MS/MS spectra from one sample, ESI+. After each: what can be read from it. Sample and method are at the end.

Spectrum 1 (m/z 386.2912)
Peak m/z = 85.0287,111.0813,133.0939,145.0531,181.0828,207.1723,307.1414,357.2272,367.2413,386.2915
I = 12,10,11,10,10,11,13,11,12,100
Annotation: Best ion formula, uncertain: C21H40NO5+. This ion alone may not settle the call. Observed at 280 s.

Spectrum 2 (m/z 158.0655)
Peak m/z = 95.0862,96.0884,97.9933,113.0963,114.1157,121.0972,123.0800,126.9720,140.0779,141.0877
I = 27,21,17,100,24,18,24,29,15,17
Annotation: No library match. Formula: undetermined. Small ions: 95.0862 C7H11+. Observed at 161 s.

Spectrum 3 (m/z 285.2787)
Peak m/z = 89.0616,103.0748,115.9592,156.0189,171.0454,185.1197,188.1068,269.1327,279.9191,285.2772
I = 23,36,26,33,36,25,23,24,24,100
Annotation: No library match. Formula: undetermined. Small ions: 89.0616 C4H9O2+. Possible markers: 89.0616 (polyethylene glycol unit). Observed at 492 s.

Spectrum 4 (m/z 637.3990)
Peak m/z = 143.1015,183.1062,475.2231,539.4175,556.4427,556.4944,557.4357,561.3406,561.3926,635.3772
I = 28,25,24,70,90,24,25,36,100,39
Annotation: Best ion formula, uncertain: C28H62NO12S+. What was isolated is the M+1 isotope of that ion. Observed at 383 s.

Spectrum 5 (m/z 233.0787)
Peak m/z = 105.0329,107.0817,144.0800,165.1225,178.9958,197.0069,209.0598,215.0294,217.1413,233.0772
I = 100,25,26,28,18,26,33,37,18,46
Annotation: Best ion formula, uncertain: C11H14NaO4+. This scan alone may not settle the call. Observed at 362 s.

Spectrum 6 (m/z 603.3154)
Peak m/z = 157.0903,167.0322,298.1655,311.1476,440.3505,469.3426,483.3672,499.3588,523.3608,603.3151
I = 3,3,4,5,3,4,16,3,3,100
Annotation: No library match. Formula: undetermined. Precursor loses SO3 to 523.3608. Observed at 433 s.

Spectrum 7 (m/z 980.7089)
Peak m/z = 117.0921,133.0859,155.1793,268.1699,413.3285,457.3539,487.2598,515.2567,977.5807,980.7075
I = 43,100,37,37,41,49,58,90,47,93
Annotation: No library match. Formula: undetermined. Small ions: 155.1793 C11H23+. Observed at 428 s.

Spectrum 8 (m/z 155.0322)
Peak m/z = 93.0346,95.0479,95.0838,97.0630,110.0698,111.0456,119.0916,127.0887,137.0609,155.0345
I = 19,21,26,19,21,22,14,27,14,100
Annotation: Composition C7H7O4+; not identified further. This scan alone may not settle the call. Observed at 51 s.

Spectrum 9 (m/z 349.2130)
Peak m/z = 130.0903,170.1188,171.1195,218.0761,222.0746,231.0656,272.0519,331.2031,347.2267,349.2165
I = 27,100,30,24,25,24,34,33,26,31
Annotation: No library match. Formula: undetermined. Precursor loses H2O to 331.2031. Observed at 176 s.

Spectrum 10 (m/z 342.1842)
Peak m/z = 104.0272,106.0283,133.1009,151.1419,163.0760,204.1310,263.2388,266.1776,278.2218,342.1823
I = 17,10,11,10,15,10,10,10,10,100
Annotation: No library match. Ranked ion formulas (unconfirmed): C16H28N3O3S+ 0.10. Observed at 386 s.

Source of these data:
Species: Homo sapiens
MS platform: maXis
Run details: material: skin swab, armpit; clinical group: healthy; method: reverse phase C18, positive ESI, Maxis Impact II; time: Week 9
Data set: Lululemon clothes study
Tags: clothes, beauty
Repository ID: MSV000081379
